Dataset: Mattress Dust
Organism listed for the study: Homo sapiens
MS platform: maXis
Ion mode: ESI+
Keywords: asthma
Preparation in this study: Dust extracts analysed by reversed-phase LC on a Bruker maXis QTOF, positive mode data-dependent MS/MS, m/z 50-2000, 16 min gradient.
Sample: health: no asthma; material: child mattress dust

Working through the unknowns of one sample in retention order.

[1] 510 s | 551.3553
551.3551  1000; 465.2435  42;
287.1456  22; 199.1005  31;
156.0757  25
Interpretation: Tentative composition C31H51O8+. A better scan would help confirm this.
Annotated peaks: m/z 465.2435 C25H37O8+ | m/z 551.3551 precursor

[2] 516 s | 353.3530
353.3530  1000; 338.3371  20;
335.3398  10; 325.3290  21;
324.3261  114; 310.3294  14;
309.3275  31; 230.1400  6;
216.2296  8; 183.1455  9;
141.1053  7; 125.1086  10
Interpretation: Likely formula C22H44N2O ([M+H]+, ion C22H45N2O+).
Candidates, with the chance of each: 2-(2-heptadecyl-4,5-dihydroimidazol-1-yl)ethanol, CCCCCCCCCCCCCCCCCC1=NCCN1CCO as [M+H]+ (43%) | CCCCCCCCCCCCCCCC1=NCC[N+]1(CC)CCO as [M]+ (4%) | something else (53%)
Annotated peaks: m/z 125.1086 C7H13N2+ | m/z 216.2296 C13H30NO+ | m/z 309.3275 C20H41N2+ | m/z 324.3261 C21H42NO+ | m/z 335.3398 C22H43N2+ | m/z 353.3530 precursor

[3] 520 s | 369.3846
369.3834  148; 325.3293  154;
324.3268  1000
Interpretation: Likely Stearamidopropyl dimethylamine, CCCCCCCCCCCCCCCCCC(=O)NCCCN(C)C or a close isomer (C23H48N2O, [M+H]+). Class: Fatty Acyls.
Candidates for C23H48N2O [M+H]+, with the chance of each: Stearamidopropyl dimethylamine, CCCCCCCCCCCCCCCCCC(=O)NCCCN(C)C (80%) | something else (20%)
Annotated peaks: m/z 324.3268 C21H42NO+ | m/z 369.3834 precursor

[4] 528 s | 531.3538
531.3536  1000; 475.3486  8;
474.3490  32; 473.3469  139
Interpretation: Tentatively CCCCCCCCCCCCOCCOCCOCCOCCOCCOCCOCC(=O)O or a related isomer (C26H52O9, [M+Na]+). Class: Carboxylic acids and derivatives. A better scan would help confirm this.
Candidates for C26H52O9 [M+Na]+, with the chance of each: CCCCCCCCCCCCOCCOCCOCCOCCOCCOCCOCC(=O)O (64%) | something else (36%)

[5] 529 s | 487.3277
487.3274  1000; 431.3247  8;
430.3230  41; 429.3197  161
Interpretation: Likely 3,6,9,12,15,18-Hexaoxatriacontanoic acid, CCCCCCCCCCCCOCCOCCOCCOCCOCCOCC(=O)O or a close isomer (C24H48O8, [M+Na]+). Class: Carboxylic acids and derivatives.
Candidates for C24H48O8 [M+Na]+, with the chance of each: 3,6,9,12,15,18-Hexaoxatriacontanoic acid, CCCCCCCCCCCCOCCOCCOCCOCCOCCOCC(=O)O (75%) | something else (25%)

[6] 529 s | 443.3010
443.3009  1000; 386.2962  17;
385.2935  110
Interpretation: Tentative composition C22H44NaO7+. Class: Carboxylic acids and derivatives.
Candidates for C22H44O7 [M+Na]+, with the chance of each: 3,6,9,12,15-Pentaoxaheptacosanoicacid, CCCCCCCCCCCCOCCOCCOCCOCCOCC(=O)O (22%) | something else (78%)

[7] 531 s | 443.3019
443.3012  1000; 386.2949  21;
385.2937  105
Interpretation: Tentative composition C22H44NaO7+. Class: Carboxylic acids and derivatives.
Candidates for C22H44O7 [M+Na]+, with the chance of each: 3,6,9,12,15-Pentaoxaheptacosanoicacid, CCCCCCCCCCCCOCCOCCOCCOCCOCC(=O)O (22%) | something else (78%)

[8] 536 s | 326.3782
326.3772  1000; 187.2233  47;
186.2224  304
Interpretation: [M]+ of C22H48N: Didecyl-dimethylammonium, CCCCCCCCCC[N+](C)(C)CCCCCCCCCC, or an isomer much like it. Class: Organonitrogen compounds.
Candidates for C22H48N [M]+, with the chance of each: Didecyl-dimethylammonium, CCCCCCCCCC[N+](C)(C)CCCCCCCCCC (96%) | something else (4%)
Annotated peaks: m/z 186.2224 C12H28N+ | m/z 326.3772 precursor

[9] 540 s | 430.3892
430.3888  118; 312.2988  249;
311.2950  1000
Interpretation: Tentatively bis(2-hydroxyethyl)-methyl-(2-octadecanoyloxyethyl)azanium, CCCCCCCCCCCCCCCCCC(=O)OCC[N+](C)(CCO)CCO or a related isomer (C25H52NO4, [M]+).
Candidates, with the chance of each: bis(2-hydroxyethyl)-methyl-(2-octadecanoyloxyethyl)azanium, CCCCCCCCCCCCCCCCCC(=O)OCC[N+](C)(CCO)CCO as [M]+ (62%) | 2-(2-prop-2-enoxyethoxy)ethyl octadecanoate, C=CCOCCOCCOC(=O)CCCCCCCCCCCCCCCCC as [M+NH4]+ (4%) | 2-[2-[2-(methylamino)ethoxy]ethoxy]ethyl octadecanoate, CCCCCCCCCCCCCCCCCC(=O)OCCOCCOCCNC as [M+H]+ (3%) | something else (31%)
Annotated peaks: m/z 311.2950 C20H39O2+ | m/z 430.3888 precursor

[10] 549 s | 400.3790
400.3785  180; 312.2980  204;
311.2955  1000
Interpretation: Tentatively 2-hydroxyethyl-dimethyl-(2-octadecanoyloxyethyl)azanium, CCCCCCCCCCCCCCCCCC(=O)OCC[N+](C)(C)CCO or a related isomer (C24H50NO3, [M]+).
Candidates for C24H50NO3 [M]+, with the chance of each: 2-hydroxyethyl-dimethyl-(2-octadecanoyloxyethyl)azanium, CCCCCCCCCCCCCCCCCC(=O)OCC[N+](C)(C)CCO (59%) | something else (41%)
Annotated peaks: m/z 311.2955 C20H39O2+ | m/z 400.3785 precursor

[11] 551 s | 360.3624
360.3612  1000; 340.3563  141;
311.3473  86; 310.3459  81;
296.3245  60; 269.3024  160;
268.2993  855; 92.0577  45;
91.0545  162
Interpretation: Likely Cetalkonium, CCCCCCCCCCCCCCCC[N+](C)(C)Cc1ccccc1 or a close isomer (C25H46N, [M]+).
Candidates for C25H46N [M]+, with the chance of each: Cetalkonium, CCCCCCCCCCCCCCCC[N+](C)(C)Cc1ccccc1 (82%) | something else (18%)
Annotated peaks: m/z 91.0545 C7H7+ | m/z 268.2993 C18H38N+ | m/z 310.3459 C21H44N+ | m/z 360.3612 precursor

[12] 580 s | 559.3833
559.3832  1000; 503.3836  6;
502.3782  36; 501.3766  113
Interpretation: Tentative composition C28H56NaO9+.

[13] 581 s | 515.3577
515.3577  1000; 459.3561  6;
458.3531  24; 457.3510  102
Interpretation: Tentative composition C26H52NaO8+.

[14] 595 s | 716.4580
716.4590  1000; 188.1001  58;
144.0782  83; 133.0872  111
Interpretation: Likely CCCCCCCCC=CCCCCCCCCOCCOCCOCCOCCOCCOCCOCCOC(=O)CS(=O)(=O)O or a close isomer (C34H66O12S, [M+NH4]+). A better scan would help confirm this.
Candidates for C34H66O12S [M+NH4]+, with the chance of each: CCCCCCCCC=CCCCCCCCCOCCOCCOCCOCCOCCOCCOCCOC(=O)CS(=O)(=O)O (73%) | something else (27%)
Annotated peaks: m/z 133.0872 C6H13O3+ | m/z 716.4590 precursor

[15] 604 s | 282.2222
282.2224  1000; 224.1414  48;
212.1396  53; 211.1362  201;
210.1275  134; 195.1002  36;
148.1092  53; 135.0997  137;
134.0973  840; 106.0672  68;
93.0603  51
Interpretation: Tentatively N-phenyl-4-(2,4,4-trimethylpentan-2-yl)aniline, CC(C)(C)CC(C)(C)c1ccc(Nc2ccccc2)cc1 (C20H27N, [M+H]+). Class: Benzene and substituted derivatives.
Candidates for C20H27N [M+H]+, with the chance of each: N-phenyl-4-(2,4,4-trimethylpentan-2-yl)aniline, CC(C)(C)CC(C)(C)c1ccc(Nc2ccccc2)cc1 (57%) | DBDPA, CC(C)(C)c1ccc(Nc2ccc(C(C)(C)C)cc2)cc1 (10%) | 4-(2-methylheptan-2-yl)-N-phenylaniline, CCCCCC(C)(C)c1ccc(Nc2ccccc2)cc1 (6%) | something else (27%)
Annotated peaks: m/z 134.0973 C9H12N+ | m/z 210.1275 C15H16N+ | m/z 224.1414 C16H18N+ | m/z 282.2224 precursor

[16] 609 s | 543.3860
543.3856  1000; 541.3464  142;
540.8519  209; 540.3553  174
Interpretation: The ion is C28H56NaO8+. This ion alone may not settle the call.

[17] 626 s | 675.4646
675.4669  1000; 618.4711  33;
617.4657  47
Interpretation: Tentatively CCCCCCCCCCCCCCCC(=O)OCCOCCOCCOCCOCCOCCOCCOCCOCCO or a related isomer (C34H68O11, [M+Na]+). This ion alone may not settle the call.

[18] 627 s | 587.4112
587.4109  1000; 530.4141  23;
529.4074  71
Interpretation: Likely formula C30H60O9 ([M+Na]+, ion C30H60NaO9+). This ion alone may not settle the call.

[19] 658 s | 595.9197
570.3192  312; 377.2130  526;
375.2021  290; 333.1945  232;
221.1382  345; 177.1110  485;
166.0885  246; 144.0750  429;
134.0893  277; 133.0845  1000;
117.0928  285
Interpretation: Low-mass fragments fit 144.0750 C5H10N3O2+, 117.0928 C6H13O2+.

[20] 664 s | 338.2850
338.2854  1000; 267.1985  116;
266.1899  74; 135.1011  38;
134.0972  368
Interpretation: [M+H]+ of C24H35N, probably CC(C)(C)CC(C)(C)c1ccc(Nc2ccc(C(C)(C)C)cc2)cc1. Class: Benzene and substituted derivatives.
Candidates for C24H35N [M+H]+, with the chance of each: CC(C)(C)CC(C)(C)c1ccc(Nc2ccc(C(C)(C)C)cc2)cc1 (74%) | something else (26%)
Annotated peaks: m/z 134.0972 C9H12N+ | m/z 266.1899 C19H24N+ | m/z 338.2854 precursor

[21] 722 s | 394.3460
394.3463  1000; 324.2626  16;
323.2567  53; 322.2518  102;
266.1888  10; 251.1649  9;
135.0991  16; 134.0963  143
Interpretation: [M+H]+ of C28H43N, probably DODPA, CC(C)(C)CC(C)(C)c1ccc(Nc2ccc(C(C)(C)CC(C)(C)C)cc2)cc1. Class: Benzene and substituted derivatives.
Candidates for C28H43N [M+H]+, with the chance of each: DODPA, CC(C)(C)CC(C)(C)c1ccc(Nc2ccc(C(C)(C)CC(C)(C)C)cc2)cc1 (70%) | CCCCCC(C)(C)c1ccc(Nc2ccc(C(C)(C)CCCCC)cc2)cc1 (12%) | CCC(C)(C)C(C)(C)c1ccc(Nc2ccc(C(C)(C)C(C)(C)CC)cc2)cc1 (4%) | something else (14%)
Annotated peaks: m/z 134.0963 C9H12N+ | m/z 266.1888 C19H24N+ | m/z 322.2518 C23H32N+ | m/z 394.3463 precursor

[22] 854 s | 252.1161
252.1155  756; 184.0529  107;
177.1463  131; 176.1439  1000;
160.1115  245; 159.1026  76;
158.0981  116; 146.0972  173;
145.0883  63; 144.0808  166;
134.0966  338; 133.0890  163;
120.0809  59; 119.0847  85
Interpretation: Precursor loses C5H8 to 184.0529. Formula candidates: C12H18N3OS+ (92% of fragment height); C14H19ClNO+ (89% of fragment height).

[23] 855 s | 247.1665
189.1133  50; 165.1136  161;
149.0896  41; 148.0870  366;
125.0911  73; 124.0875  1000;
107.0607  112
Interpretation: Tentative composition C12H19N6+.
Annotated peaks: m/z 107.0607 C6H7N2+ | m/z 124.0875 C6H10N3+ | m/z 148.0870 C8H10N3+ | m/z 165.1136 C8H13N4+ | m/z 189.1133 C10H13N4+
